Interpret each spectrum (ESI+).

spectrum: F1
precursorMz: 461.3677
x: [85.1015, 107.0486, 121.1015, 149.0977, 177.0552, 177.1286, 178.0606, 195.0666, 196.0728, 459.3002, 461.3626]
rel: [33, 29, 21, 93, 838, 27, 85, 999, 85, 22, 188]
ann: [null, null, null, "C10H13O+", "C10H9O3+", null, null, "C10H11O4+", null, null, "C29H49O4+ (precursor)"]
Call: [M+H]+ of C29H48O4; a weak lead is nonadecyl (E)-3-(4-hydroxy-3-methoxyphenyl)prop-2-enoate, CCCCCCCCCCCCCCCCCCCOC(=O)C=Cc1ccc(O)c(OC)c1 or something close to it. Class: Cinnamic acids and derivatives. Confidence 0.60. Retention 17.3 min.
Ranked candidates for C29H48O4 [M+H]+: nonadecyl (E)-3-(4-hydroxy-3-methoxyphenyl)prop-2-enoate, CCCCCCCCCCCCCCCCCCCOC(=O)C=Cc1ccc(O)c(OC)c1, p=0.60; something else, p=0.40

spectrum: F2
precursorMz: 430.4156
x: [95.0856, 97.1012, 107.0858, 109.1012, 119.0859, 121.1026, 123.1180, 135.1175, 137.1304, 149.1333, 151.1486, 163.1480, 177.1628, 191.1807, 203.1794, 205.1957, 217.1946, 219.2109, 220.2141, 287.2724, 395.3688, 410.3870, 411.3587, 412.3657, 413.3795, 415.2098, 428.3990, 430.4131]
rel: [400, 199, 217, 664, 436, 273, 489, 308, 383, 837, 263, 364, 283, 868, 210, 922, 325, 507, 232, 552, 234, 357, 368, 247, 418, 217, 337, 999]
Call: Small ions: 151.1486 C11H19+, 149.1333 C11H17+, 135.1175 C10H15+, 123.1180 C9H15+, 121.1026 C9H13+, 107.0858 C8H11+, 97.1012 C7H13+. Candidate ion formulas, none certain: C28H52N3+ 0.25. Retention 17.5 min.

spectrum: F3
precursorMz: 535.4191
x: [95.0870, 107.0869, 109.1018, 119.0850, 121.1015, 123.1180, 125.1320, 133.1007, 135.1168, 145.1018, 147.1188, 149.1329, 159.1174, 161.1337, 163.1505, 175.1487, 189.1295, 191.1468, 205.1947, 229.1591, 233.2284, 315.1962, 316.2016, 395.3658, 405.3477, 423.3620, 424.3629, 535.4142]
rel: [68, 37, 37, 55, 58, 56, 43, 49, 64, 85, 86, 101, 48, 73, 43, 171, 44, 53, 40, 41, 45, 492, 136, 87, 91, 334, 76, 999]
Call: Small ions: 149.1329 C11H17+, 125.1320 C9H17+, 123.1180 C9H15+, 121.1015 C9H13+, 109.1018 C8H13+, 107.0869 C8H11+, 95.0870 C7H11+. Retention 17.5 min.

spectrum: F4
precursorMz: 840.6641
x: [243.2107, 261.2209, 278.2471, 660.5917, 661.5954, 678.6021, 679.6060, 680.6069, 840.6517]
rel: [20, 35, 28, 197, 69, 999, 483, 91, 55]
ann: [null, null, null, "C42H78NO4+", null, "C42H80NO5+", null, null, "C48H90NO10+ (precursor)"]
Call: Tentatively the lipid HexCer 42:3;O4 (C48H89NO10, [M+H]+). This scan alone may not settle the call. Confidence 0.57. Retention 17.5 min.

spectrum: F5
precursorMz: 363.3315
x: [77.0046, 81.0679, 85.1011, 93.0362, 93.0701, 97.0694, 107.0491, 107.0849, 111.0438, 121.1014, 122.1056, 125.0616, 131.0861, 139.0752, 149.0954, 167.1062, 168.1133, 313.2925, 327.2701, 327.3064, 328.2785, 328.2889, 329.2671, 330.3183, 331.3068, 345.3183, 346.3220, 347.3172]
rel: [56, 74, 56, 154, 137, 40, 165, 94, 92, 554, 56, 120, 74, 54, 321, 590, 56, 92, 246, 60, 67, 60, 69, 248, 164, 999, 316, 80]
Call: Neutral losses: H2O to 345.3183, CH4O to 331.3068. Small ions: 121.1014 C9H13+, 85.1011 C6H13+. Retention 17.8 min.

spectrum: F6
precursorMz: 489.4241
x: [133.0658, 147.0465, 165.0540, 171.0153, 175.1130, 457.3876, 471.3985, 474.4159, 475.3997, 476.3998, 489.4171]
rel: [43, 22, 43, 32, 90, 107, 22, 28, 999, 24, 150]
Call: Tentative composition C32H57O3+. This scan alone may not settle the call. Much of the strong signal is not assigned to this ion. Retention 17.9 min.

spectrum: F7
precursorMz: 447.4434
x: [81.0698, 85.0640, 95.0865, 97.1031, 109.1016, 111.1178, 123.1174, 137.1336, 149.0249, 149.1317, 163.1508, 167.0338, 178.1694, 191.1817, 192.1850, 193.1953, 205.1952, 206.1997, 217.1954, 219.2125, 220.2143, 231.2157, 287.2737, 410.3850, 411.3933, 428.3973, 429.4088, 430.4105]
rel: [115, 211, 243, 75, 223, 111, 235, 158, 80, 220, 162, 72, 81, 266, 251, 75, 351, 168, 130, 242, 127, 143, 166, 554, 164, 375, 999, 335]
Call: Small ions: 137.1336 C10H17+, 123.1174 C9H15+, 111.1178 C8H15+, 109.1016 C8H13+, 95.0865 C7H11+. Retention 17.9 min.

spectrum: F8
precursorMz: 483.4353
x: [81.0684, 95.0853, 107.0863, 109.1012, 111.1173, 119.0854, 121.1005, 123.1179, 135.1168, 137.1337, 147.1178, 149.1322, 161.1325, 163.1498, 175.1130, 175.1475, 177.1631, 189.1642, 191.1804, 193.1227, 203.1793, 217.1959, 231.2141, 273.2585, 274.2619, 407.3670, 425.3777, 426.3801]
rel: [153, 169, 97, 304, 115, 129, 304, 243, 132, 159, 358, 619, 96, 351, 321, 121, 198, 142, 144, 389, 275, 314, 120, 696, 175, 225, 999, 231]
ann: ["C6H9+", "C7H11+", "C8H11+", "C8H13+", "C8H15+", "C9H11+", "C9H13+", "C9H15+", "C10H15+", "C10H17+", "C11H15+", "C11H17+", "C12H17+", null, "C12H15O+", "C13H19+", "C13H21+", "C14H21+", "C14H23+", null, "C15H23+", "C16H25+", null, "C20H33+", null, "C30H47+", "C30H49O+", null]
Call: C32H55N2O+; most likely C32H54N2O as [M+H]+. No structure assigned. This scan alone may not settle the call. Confidence 0.77. Retention 18.1 min.

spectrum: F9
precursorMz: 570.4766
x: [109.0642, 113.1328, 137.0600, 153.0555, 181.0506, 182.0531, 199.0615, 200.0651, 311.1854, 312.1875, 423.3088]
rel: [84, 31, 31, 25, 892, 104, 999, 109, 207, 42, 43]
ann: ["C7H9O+", null, null, null, "C9H9O4+", null, "C9H11O5+", null, "C17H27O5+", null, null]
Call: C33H64NO6+; most likely C33H60O6 as [M+NH4]+. No structure assigned. Confidence 0.84. Retention 18.3 min.
Ranked candidates for C33H60O6 [M+NH4]+: tris(2-ethylhexyl) cyclohexane-1,2,4-tricarboxylate, CCCCC(CC)COC(=O)C1CCC(C(=O)OCC(CC)CCCC)C(C(=O)OCC(CC)CCCC)C1, p=0.16; tris(2-ethylhexyl) cyclohexane-1,2,3-tricarboxylate, CCCCC(CC)COC(=O)C1CCCC(C(=O)OCC(CC)CCCC)C1C(=O)OCC(CC)CCCC, p=0.10; tris(2-ethylhexyl) cyclohexane-1,3,5-tricarboxylate, CCCCC(CC)COC(=O)C1CC(C(=O)OCC(CC)CCCC)CC(C(=O)OCC(CC)CCCC)C1, p=0.07; trioctyl cyclohexane-1,3,5-tricarboxylate, CCCCCCCCOC(=O)C1CC(C(=O)OCCCCCCCC)CC(C(=O)OCCCCCCCC)C1, p=0.05; tris(6-methylheptyl) cyclohexane-1,3,5-tricarboxylate, CC(C)CCCCCOC(=O)C1CC(C(=O)OCCCCCC(C)C)CC(C(=O)OCCCCCC(C)C)C1, p=0.04; something else, p=0.58

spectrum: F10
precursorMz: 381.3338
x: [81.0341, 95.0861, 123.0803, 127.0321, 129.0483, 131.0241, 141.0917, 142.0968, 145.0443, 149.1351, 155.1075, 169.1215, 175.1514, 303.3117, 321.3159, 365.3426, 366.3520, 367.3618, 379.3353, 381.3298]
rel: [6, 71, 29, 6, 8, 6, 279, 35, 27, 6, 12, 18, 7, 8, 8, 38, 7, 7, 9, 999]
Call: Candidate ion formulas, none certain: C24H45O3+ 0.52. Under C24H45O3+: assigned ions: 169.1215 C10H17O2+, 155.1075 C9H15O2+, 141.0917 C8H13O2+, 123.0803 C8H11O+, 95.0861 C7H11+. Retention 18.4 min.

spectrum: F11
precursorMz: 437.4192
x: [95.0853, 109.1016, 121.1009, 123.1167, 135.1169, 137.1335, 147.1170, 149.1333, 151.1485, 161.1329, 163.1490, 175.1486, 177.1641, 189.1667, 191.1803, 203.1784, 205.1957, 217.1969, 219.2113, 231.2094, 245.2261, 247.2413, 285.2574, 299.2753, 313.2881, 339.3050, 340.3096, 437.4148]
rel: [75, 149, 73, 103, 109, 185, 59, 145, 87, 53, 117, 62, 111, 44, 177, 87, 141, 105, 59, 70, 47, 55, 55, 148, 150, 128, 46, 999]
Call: Small ions: 163.1490 C12H19+, 151.1485 C11H19+, 149.1333 C11H17+, 137.1335 C10H17+, 109.1016 C8H13+. Candidate ion formulas, none certain: C32H53+ 0.42. Retention 18.5 min.

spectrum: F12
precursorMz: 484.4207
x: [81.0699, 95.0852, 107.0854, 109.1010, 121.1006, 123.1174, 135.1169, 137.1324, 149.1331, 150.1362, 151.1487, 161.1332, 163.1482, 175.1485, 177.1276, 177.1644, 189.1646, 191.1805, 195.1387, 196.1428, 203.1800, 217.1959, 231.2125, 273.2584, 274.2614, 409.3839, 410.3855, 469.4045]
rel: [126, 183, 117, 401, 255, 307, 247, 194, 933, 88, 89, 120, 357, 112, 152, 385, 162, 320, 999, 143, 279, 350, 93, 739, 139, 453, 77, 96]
ann: ["C6H9+", "C7H11+", "C8H11+", "C8H13+", "C9H13+", "C9H15+", "C10H15+", "C10H17+", "C11H17+", null, "C11H19+", "C12H17+", "C12H19+", "C13H19+", "C12H17O+", "C13H21+", "C14H21+", "C14H23+", "C12H19O2+", null, "C15H23+", "C16H25+", "C17H27+", "C20H33+", null, "C30H49+", null, null]
Call: Tentative composition C32H54NO2+. Confidence 0.74. Retention 18.6 min.

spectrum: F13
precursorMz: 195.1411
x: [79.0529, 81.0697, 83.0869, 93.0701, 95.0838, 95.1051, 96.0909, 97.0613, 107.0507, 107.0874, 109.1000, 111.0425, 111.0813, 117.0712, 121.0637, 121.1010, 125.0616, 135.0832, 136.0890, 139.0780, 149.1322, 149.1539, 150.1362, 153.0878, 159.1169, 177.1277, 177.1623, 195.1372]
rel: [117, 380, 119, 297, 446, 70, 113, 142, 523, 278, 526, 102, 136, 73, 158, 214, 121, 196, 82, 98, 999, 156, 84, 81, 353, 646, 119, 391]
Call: Small ions: 83.0869 C6H11+. Retention 18.6 min.

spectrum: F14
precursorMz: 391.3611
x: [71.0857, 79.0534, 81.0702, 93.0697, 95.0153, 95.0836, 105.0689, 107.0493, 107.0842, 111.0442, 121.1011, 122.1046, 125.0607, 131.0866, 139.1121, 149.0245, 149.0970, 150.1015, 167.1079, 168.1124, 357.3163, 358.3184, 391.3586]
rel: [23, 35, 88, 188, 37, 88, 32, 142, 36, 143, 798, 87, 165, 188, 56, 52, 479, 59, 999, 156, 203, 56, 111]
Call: Small ions: 81.0702 C6H9+. Candidate ion formulas, none certain: C26H47O2+ 0.32. Retention 18.7 min.

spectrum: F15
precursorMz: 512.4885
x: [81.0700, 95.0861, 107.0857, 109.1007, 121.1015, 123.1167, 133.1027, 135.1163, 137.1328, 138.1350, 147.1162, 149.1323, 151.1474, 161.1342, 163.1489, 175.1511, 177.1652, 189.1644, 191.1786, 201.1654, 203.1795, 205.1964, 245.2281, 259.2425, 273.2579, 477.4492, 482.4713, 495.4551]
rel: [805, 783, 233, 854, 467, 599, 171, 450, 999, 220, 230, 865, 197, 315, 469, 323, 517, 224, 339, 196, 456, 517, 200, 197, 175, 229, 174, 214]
ann: ["C6H9+", "C7H11+", "C8H11+", "C8H13+", "C9H13+", "C9H15+", "C10H13+", "C10H15+", "C10H17+", null, "C11H15+", "C11H17+", "C11H19+", null, "C12H19+", null, "C13H21+", "C14H21+", "C14H23+", "C15H21+", "C15H23+", "C15H25+", "C18H29+", "C19H31+", "C20H33+", "C35H57+", "C34H60N+", "C35H59O+"]
Call: C35H62NO+; most likely C35H58O as [M+NH4]+. No structure assigned. Confidence 0.81. Retention 18.8 min.

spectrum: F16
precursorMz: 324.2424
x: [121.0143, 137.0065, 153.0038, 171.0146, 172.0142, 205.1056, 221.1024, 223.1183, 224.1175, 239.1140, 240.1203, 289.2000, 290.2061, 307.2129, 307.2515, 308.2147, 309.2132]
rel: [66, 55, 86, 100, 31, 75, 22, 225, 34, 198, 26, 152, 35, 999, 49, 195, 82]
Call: Neutral losses: NH3 to 307.2129. Candidate ion formulas, none certain: C21H30N3+ 0.62. If right, neutral C21H29N3, [M+H]+. Retention 18.8 min.

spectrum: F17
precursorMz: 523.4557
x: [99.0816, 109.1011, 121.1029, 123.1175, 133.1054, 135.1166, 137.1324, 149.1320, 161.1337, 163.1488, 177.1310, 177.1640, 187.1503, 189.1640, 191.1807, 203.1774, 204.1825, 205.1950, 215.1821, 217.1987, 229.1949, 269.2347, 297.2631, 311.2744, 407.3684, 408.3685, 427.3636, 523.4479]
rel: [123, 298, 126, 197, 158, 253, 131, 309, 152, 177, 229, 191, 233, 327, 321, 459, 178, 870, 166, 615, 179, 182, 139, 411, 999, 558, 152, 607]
ann: ["C6H11O+", "C8H13+", null, "C9H15+", null, "C10H15+", "C10H17+", "C11H17+", "C12H17+", "C12H19+", null, "C13H21+", null, "C14H21+", "C14H23+", "C15H23+", null, "C15H25+", null, null, "C17H25+", null, null, "C23H35+", "C30H47+", null, null, "C36H59O2+ (precursor)"]
Call: C36H59O2+; most likely C36H58O2 as [M+H]+. No structure assigned. Class: Prenol lipids. Confidence 0.70. Retention 18.9 min.

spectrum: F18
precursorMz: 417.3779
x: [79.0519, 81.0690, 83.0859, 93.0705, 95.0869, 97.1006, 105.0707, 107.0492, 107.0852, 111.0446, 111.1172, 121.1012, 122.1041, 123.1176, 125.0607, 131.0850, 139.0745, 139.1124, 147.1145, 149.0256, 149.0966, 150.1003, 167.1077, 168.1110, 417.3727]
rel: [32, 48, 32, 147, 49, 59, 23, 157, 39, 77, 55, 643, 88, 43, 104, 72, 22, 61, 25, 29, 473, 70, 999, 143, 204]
ann: [null, "C6H9+", null, "C7H9+", "C7H11+", "C7H13+", null, "C7H7O+", null, "C6H7O2+", "C8H15+", "C9H13+", null, "C9H15+", "C7H9O2+", "C10H11+", null, "C9H15O+", null, null, "C10H13O+", null, "C10H15O2+", null, "C28H49O2+ (precursor)"]
Call: Tentative composition C28H49O2+. Confidence 0.53. Retention 18.9 min.

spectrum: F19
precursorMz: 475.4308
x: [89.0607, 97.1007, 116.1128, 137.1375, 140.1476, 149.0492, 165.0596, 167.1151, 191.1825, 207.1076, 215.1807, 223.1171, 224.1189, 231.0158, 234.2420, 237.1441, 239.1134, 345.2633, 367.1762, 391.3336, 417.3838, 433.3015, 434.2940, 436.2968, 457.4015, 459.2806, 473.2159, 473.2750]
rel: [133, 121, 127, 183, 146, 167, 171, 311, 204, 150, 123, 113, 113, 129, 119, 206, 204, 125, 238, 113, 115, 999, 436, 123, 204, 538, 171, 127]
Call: Small ions: 97.1007 C7H13+, 89.0607 C4H9O2+. Retention 19.0 min.

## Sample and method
MS platform: Maxis II q-TOF
Preparation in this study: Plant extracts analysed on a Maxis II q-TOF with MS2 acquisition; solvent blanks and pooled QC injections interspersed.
Run type: pooled QC
Data set: Various plant parts
Tags: Euphorbia, LC-MS
Repository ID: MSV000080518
